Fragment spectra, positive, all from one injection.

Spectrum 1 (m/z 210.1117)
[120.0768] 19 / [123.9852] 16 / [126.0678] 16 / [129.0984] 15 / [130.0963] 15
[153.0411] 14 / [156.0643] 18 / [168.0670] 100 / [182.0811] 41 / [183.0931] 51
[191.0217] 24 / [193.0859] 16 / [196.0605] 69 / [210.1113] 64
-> Tentative composition C11H16NO3+. A better scan would help confirm this. tR 2.0 min.

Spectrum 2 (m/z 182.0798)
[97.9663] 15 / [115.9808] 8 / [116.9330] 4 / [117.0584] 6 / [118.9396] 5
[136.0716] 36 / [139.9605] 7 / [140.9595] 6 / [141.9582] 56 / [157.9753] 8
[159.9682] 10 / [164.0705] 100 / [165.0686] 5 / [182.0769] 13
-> Composition C9H12NO3+; not identified further. A better scan would help confirm this. tR 2.0 min.

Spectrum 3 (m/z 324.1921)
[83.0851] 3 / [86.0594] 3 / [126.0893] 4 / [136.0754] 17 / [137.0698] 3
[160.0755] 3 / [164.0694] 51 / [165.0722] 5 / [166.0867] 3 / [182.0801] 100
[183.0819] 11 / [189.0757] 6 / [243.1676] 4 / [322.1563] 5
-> Tentative composition C16H26N3O4+. (p = 0.76). tR 2.0 min.
Peak formulas, by exact mass: m/z 136.0754 C8H10NO+; m/z 164.0694 C9H10NO2+; m/z 182.0801 C9H12NO3+

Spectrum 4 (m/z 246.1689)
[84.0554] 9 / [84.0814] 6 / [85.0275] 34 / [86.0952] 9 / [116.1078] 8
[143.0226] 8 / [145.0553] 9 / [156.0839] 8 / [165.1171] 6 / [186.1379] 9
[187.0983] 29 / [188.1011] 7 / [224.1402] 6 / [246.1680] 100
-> Tentative composition C12H24NO4+. tR 2.0 min.

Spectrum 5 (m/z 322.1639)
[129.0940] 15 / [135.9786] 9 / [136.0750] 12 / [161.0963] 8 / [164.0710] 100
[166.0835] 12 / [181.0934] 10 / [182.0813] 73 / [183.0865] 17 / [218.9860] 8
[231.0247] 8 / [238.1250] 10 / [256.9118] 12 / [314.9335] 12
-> Tentative composition C17H24NO5+. (p = 0.60). tR 2.0 min.
Candidates for C17H23NO5 [M+H]+, with the chance of each: 0.12 CC(C)(C)OC(=O)NCC(=O)c1ccc2c(c1)COC(C)(C)O2; 0.07 CC(C)(C)OC(=O)N1C(c2ccccc2)C(C(=O)O)OC1(C)C; 0.05 CNCC(=O)c1ccc(OC(=O)C(C)C)c(OC(=O)C(C)C)c1 (in silico); 0.04 [2-butanoyloxy-4-[2-(methylamino)acetyl]phenyl] butanoate, CCCC(=O)Oc1ccc(C(=O)CNC)cc1OC(=O)CCC; 0.72 none of these
Peak formulas, by exact mass: m/z 136.0750 C8H10NO+; m/z 161.0963 C11H13O+; m/z 164.0710 C9H10NO2+; m/z 182.0813 C9H12NO3+

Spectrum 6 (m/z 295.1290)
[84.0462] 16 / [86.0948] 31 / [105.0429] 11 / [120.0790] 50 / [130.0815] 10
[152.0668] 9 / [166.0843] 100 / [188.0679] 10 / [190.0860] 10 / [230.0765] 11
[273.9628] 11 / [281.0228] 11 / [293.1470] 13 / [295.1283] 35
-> Composition C14H19N2O5+; not identified further. A better scan would help confirm this. tR 2.0 min.

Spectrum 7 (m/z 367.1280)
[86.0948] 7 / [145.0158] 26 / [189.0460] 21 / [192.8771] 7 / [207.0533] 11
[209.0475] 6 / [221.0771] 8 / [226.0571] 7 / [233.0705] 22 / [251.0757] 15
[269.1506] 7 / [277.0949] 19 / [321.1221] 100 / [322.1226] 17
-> Tentative composition C20H19N2O5+. (p = 0.58). tR 2.1 min.
Peak formulas, by exact mass: m/z 207.0533 C10H9NO4+•; m/z 233.0705 C15H9N2O+; m/z 277.0949 C17H13N2O2+ loss of C3H6O3; m/z 321.1221 C19H17N2O3+ loss of CH2O2

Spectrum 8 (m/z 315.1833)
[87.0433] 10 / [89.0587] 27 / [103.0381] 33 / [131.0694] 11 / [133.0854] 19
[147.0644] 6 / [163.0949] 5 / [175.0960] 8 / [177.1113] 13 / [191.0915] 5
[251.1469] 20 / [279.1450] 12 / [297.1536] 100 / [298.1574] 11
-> Reads as magnesium adduct ion (MgC15H31O3S+). (p = 0.50). tR 2.2 min.

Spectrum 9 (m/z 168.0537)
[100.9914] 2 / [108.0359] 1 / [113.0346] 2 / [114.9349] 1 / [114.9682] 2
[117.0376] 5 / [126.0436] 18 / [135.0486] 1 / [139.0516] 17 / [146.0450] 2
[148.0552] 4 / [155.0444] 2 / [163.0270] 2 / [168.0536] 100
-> Precursor loses C2H2O to 126.0436. Small ions: 155.0444 C6H7N2O3+. Formula: undetermined. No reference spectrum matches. tR 2.2 min.

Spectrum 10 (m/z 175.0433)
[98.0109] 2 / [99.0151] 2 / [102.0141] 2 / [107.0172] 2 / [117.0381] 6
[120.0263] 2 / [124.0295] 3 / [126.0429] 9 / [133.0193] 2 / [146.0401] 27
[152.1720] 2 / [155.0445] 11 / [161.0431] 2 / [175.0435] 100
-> Formula: undetermined. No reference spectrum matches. tR 2.2 min.

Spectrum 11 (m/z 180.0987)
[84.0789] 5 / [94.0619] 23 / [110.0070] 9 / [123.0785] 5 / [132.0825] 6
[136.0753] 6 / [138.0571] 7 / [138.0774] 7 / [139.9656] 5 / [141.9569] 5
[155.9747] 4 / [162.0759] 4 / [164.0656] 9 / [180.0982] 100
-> Tentative composition C8H15NNaO2+. A better scan would help confirm this. tR 2.3 min.

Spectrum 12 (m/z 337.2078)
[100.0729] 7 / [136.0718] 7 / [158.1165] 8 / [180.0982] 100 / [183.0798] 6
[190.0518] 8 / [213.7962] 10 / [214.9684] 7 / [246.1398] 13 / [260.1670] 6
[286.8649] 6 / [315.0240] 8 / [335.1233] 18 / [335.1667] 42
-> Tentative composition C16H30N2NaO4+. A better scan would help confirm this. (p = 0.87). tR 2.3 min.
Peak formulas, by exact mass: m/z 158.1165 C8H16NO2+; m/z 180.0982 C8H15NNaO2+; m/z 183.0798 C13H11O+

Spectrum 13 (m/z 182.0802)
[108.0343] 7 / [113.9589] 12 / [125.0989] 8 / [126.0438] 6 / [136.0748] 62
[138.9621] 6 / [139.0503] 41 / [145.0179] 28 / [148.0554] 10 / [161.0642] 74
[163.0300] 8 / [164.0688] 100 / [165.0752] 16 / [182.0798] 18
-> Tentative composition C9H12NO3+. tR 2.3 min.

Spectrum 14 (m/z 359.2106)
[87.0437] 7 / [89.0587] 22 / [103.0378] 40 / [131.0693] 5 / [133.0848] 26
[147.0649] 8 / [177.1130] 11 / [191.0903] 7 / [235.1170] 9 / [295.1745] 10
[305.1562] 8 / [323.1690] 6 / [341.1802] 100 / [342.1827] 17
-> Reads as magnesium adduct ion (MgC17H35O4S+). (p = 0.81). tR 2.4 min.

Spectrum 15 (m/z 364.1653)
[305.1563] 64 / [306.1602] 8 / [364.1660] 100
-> Composition C21H22N3O3+; not identified further. A better scan would help confirm this. tR 2.4 min.

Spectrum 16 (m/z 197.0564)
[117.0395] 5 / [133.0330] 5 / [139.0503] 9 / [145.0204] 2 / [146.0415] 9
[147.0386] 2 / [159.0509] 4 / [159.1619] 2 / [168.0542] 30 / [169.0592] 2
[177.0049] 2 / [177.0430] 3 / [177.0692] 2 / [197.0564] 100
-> Tentative composition C11H10NaO2+. Another ion of the same compound would help confirm this. tR 2.4 min.

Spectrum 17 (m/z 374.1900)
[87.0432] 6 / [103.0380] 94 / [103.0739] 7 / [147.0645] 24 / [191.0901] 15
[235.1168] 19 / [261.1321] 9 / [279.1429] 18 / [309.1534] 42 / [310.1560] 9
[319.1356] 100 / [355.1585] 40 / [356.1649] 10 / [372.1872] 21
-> Small ions: 103.0380 C4H7O3+, 87.0432 C4H7O2+. Tentative formulas, best first: C16H28N3O7+ 0.21. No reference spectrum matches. tR 2.4 min.

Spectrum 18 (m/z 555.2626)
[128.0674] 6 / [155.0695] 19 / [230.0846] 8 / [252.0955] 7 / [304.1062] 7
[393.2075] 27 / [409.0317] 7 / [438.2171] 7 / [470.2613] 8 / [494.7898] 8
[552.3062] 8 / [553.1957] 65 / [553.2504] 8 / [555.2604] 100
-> Tentative composition C22H44NaO14+. A better scan would help confirm this. tR 2.4 min.

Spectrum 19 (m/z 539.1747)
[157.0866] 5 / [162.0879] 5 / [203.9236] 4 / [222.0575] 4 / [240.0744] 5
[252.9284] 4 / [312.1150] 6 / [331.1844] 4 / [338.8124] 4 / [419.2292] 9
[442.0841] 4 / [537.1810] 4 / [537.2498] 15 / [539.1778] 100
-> Small ions: 157.0866 C8H13O3+. Formula: undetermined. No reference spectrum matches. tR 2.5 min.

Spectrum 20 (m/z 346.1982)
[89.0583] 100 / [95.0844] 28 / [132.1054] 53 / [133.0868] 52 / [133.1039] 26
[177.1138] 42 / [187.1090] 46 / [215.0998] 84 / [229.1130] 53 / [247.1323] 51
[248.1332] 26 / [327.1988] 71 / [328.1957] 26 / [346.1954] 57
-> Tentative composition C15H28N3O6+. A better scan would help confirm this. tR 2.5 min.

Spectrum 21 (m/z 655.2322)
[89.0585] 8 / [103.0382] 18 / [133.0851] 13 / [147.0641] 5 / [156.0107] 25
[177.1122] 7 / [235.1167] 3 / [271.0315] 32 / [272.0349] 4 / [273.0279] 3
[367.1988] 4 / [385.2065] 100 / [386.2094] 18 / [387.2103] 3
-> Small ions: 103.0382 C4H7O3+, 89.0585 C4H9O2+. Formula: undetermined. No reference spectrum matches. tR 2.5 min.

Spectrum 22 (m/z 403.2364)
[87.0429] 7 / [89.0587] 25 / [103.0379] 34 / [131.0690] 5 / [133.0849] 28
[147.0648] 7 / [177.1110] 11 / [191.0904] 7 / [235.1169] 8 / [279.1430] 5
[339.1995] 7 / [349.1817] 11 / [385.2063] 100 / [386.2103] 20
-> Reads as magnesium adduct ion (MgC14H36N4O6Na+). (p = 0.73). tR 2.5 min.

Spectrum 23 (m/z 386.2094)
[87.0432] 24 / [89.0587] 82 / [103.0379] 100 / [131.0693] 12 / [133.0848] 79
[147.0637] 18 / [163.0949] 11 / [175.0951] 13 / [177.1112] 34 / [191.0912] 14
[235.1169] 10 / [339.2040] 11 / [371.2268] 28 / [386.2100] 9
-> Reads as magnesium adduct ion (MgC13H34N2O9+). (p = 0.74). tR 2.6 min.

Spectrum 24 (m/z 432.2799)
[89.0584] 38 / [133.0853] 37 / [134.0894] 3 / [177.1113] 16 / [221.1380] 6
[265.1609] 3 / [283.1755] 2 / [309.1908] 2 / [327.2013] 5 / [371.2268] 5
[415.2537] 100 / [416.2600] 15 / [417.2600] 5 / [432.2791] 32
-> [M+NH4]+ of C18H38O10, probably Nonaethylene glycol, OCCOCCOCCOCCOCCOCCOCCOCCOCCO. (p = 0.87). tR 2.6 min.
Candidates for C18H38O10 [M+NH4]+, with the chance of each: 0.87 Nonaethylene glycol, OCCOCCOCCOCCOCCOCCOCCOCCOCCO; 0.13 none of these
Peak formulas, by exact mass: m/z 133.0853 C6H13O3+ (piece *CCOCCOCCO); m/z 221.1380 C10H21O5+ (piece *CCOCCOCCOCCOCCO); m/z 327.2013 C14H31O8+ (piece *OCCOCCOCCOCCOCCOCCOCCO); m/z 371.2268 C16H35O9+ (piece *OCCOCCOCCOCCOCCOCCOCCOCCO); m/z 415.2537 C18H39O10+ loss of NH3; m/z 432.2791 C18H42NO10+ precursor

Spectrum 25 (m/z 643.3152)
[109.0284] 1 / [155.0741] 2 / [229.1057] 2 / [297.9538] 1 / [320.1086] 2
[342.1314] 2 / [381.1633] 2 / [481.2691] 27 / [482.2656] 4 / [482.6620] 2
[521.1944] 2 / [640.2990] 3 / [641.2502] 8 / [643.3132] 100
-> Tentative composition C26H52NaO16+. A better scan would help confirm this. tR 2.6 min.

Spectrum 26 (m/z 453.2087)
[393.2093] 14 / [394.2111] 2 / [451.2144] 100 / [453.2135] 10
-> Composition C18H38KO10+; not identified further. Another ion of the same compound would help confirm this. Much of the strong signal is not assigned to this ion. tR 2.6 min.

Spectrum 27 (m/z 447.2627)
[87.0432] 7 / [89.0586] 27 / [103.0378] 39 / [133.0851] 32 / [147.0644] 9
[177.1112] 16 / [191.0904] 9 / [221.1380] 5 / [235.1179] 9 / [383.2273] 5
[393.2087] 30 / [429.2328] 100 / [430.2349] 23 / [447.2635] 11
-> Small ions: 103.0378 C4H7O3+, 89.0586 C4H9O2+, 87.0432 C4H7O2+. Formula: undetermined. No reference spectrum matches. tR 2.6 min.

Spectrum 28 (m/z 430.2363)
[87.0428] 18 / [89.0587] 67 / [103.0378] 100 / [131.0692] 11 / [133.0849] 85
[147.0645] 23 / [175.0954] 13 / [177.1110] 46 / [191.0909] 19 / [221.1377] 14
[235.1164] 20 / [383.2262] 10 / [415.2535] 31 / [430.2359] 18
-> Small ions: 103.0378 C4H7O3+, 89.0587 C4H9O2+. Tentative formulas, best first: C23H32N3O5+ 0.10. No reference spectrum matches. tR 2.7 min.

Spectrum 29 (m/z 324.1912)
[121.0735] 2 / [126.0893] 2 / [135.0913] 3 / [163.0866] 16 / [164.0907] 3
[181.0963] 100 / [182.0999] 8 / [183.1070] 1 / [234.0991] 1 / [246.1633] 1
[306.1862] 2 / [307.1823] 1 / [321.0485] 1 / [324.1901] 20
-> Tentative composition C16H26N3O4+. A better scan would help confirm this. (p = 0.86). tR 2.7 min.
Peak formulas, by exact mass: m/z 163.0866 C9H11N2O+; m/z 181.0963 C9H13N2O2+; m/z 324.1901 C16H26N3O4+ precursor

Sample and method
Source: Homo sapiens
MS platform: maXis
Study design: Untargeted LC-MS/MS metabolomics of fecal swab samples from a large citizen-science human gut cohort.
Clinical group: unhealthy (not otherwise specified)
Material: feces
Extract: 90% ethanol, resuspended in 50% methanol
Data set: AmericanGut3K dataset
Tags: Fecal
Repository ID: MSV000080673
